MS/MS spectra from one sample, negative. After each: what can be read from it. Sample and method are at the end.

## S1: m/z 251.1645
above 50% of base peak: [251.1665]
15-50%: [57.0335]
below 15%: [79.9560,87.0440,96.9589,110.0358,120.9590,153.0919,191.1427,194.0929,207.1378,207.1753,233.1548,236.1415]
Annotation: Neutral losses: C2H4O2 to 191.1427. Small ions: 87.0440 C4H7O2-, 57.0335 C3H5O-.

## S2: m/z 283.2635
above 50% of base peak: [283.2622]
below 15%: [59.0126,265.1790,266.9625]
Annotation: Ion C18H35O2-, likely [M-H]- of C18H36O2; structure open.

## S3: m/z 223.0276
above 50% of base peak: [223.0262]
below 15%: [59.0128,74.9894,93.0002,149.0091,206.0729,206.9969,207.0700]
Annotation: Tentative formulas, best first: C8H7N4O2S- (score 0.73, explains 83%). The first would be C8H8N4O2S as [M-H]-. Under C8H7N4O2S-: fragments: 74.9894 C2H3OS-, 59.0128 C2H3O2-.

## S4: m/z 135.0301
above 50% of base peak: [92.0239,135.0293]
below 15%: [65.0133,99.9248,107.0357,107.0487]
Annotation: Ion C5H3N4O-, likely [M-H]- of C5H4N4O; structure open. A better scan would help confirm this.
Ranked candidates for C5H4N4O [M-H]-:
Hypoxanthine, Oc1ncnc2nc[nH]c12, p=13%
2-Hydroxypurine, O=c1ncc2[nH]cnc2[nH]1, p=5%
not listed, p=82%
Peak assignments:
m/z 92.0239 C4H2N3- (loss of HNCO)
m/z 107.0357 C4H3N4- (loss of CO)
m/z 135.0293 C5H3N4O- (precursor)

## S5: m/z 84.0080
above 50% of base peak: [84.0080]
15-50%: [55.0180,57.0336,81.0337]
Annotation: Ion formula probably C3H2NO2-.

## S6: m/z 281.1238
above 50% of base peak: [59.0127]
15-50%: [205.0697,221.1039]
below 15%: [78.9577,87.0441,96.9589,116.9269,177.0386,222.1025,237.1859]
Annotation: Tentative formulas, best first: C12H17N4O4- (score 0.64, explains 56%). The first would be C12H18N4O4 as [M-H]-. Under C12H17N4O4-: fragment formulas: 205.0697 C9H9N4O2-, 177.0386 C7H5N4O2-, 87.0441 C4H7O2-, 59.0127 C2H3O2-.

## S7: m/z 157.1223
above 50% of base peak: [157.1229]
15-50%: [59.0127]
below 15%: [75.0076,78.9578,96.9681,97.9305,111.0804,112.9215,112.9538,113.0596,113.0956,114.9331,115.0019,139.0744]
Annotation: Ion C9H17O2-, likely [M-H]- of C9H18O2; structure open.
Peak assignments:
m/z 59.0127 C2H3O2- (loss of C7H14)
m/z 111.0804 C7H11O- (loss of C2H6O)
m/z 113.0596 C6H9O2- (loss of C3H8)
m/z 113.0956 C7H13O- (loss of C2H4O)
m/z 157.1229 C9H17O2- (precursor)

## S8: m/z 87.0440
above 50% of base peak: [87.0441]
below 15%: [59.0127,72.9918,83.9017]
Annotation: Ion formula probably C4H7O2-. Possibly formed in the source.

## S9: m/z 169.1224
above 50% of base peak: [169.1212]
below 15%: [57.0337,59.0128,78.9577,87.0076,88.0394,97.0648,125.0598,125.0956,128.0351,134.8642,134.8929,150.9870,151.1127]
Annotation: Ion C10H17O2-, likely [M-H]- of C10H18O2; structure open.

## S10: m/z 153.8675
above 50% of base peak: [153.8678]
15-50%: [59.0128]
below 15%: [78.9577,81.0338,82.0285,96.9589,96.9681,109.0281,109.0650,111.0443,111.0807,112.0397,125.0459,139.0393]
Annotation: Unassigned.

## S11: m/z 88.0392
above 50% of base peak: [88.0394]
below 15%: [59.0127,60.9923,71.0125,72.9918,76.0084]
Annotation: Ion C3H6NO2-, likely [M-H]- of C3H7NO2; structure open. A better scan would help confirm this.
Peak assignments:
m/z 59.0127 C2H3O2- (loss of CH3N)
m/z 71.0125 C3H3O2- (loss of NH3)
m/z 88.0394 C3H6NO2- (precursor)

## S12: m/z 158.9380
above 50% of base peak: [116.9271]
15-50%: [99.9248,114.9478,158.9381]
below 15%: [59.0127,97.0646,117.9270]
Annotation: Reads as inorganic or metal-containing ion.

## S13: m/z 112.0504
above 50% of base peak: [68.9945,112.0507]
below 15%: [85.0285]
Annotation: Ion formula probably C4H6N3O-.

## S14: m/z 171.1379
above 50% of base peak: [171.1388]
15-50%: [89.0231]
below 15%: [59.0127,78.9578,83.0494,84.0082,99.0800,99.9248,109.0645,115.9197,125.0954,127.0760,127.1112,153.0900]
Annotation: Neutral losses: C2H6O to 125.0954. Small ions: 127.0760 C7H11O2-, 59.0127 C2H3O2-.

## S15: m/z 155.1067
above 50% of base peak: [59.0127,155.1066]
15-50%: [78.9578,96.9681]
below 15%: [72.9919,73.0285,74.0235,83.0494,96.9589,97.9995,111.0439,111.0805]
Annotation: Ion C9H15O2-, likely [M-H]- of C9H16O2; structure open.
Peak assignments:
m/z 59.0127 C2H3O2- (loss of C7H12)
m/z 111.0439 C6H7O2- (loss of C3H8)
m/z 111.0805 C7H11O- (loss of C2H4O)
m/z 155.1066 C9H15O2- (precursor)

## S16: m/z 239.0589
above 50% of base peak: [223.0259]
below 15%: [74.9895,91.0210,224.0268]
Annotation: Tentative formulas, best first: C9H11N4O2S- (score 0.78, explains 85%); C8H15O6S- (score 0.16, explains 75%). The first would be C9H12N4O2S as [M-H]-. Under C9H11N4O2S-: peaks explained: 223.0259 C8H7N4O2S-, 91.0210 C3H7OS-, 74.9895 C2H3OS-.

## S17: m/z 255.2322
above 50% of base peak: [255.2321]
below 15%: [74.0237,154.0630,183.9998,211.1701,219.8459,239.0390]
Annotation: Ion formula probably C16H31O2-.

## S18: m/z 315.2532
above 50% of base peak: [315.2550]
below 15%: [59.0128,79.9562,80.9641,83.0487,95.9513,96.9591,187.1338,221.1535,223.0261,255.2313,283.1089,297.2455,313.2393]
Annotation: Neutral losses: C2H4O2 to 255.2313. Small ions: 59.0128 C2H3O2-.

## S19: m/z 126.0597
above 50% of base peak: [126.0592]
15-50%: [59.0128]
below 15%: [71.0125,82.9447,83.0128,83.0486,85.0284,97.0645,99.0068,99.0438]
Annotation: Unknown.

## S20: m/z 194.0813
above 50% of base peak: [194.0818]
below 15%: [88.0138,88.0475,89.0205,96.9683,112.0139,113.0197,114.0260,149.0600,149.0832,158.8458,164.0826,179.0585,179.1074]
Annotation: Ion formula probably C10H12NO3-.

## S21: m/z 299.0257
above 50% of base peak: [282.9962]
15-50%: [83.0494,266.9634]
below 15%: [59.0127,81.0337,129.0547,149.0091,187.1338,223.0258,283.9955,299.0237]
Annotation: Small ions: 59.0127 C2H3O2-. Tentative formulas, best first: C7H12N2O9P- (score 0.10, explains 59%).

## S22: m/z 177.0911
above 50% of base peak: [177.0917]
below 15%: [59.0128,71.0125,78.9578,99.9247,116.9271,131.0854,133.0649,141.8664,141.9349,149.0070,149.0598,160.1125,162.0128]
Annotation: Composition C11H13O2-; not identified further.

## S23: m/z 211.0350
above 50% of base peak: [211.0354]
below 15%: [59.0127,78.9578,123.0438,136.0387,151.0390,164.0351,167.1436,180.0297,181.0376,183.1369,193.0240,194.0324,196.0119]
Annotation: Neutral losses: H2O to 193.0240. Small ions: 59.0127 C2H3O2-.

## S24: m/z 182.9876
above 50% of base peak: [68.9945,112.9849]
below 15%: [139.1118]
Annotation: Composition C3HF6O2-; not identified further. Class: Organooxygen compounds. A better scan would help confirm this.
Peak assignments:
m/z 68.9945 CF3-
m/z 112.9849 C2F3O2- (loss of CHF3)

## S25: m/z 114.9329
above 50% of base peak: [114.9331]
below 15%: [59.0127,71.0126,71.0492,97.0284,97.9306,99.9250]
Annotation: Unassigned.

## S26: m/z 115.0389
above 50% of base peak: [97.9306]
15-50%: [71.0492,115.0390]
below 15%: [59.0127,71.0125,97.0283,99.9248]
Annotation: Ion C5H7O3-, likely [M-H]- of C5H8O3; structure open.

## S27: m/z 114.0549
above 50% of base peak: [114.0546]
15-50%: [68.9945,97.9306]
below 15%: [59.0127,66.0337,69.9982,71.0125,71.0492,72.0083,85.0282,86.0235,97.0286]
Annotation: Ion C5H8NO2-, likely [M-H]- of C5H9NO2; structure open.

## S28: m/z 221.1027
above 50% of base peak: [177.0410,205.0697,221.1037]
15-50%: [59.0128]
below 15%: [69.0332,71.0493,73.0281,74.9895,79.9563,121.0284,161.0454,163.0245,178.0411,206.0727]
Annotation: Small ions: 73.0281 C3H5O2-, 59.0128 C2H3O2-. Tentative formulas, best first: C10H13N4O2- (score 0.43, explains 75%).

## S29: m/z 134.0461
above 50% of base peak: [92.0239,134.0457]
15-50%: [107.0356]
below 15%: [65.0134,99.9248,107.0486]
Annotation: Ion formula probably C4H8NO4-. Another ion of the same compound would help confirm this.

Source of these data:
Organism listed for the study: Rattus norvegicus
Acquired on: Thermo Q Exactive HF-X Orbitrap
Preparation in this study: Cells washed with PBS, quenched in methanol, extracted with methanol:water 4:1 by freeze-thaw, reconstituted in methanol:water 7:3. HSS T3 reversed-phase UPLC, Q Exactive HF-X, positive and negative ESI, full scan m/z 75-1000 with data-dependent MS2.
This injection: method: negative ion mode, reversed phase HSS T3; chromatography: Reversed phase; ACQUITY UPLC HSS T3 (100 x 2.1mm,1.8um); material: Rat H9C2 cell line
Title: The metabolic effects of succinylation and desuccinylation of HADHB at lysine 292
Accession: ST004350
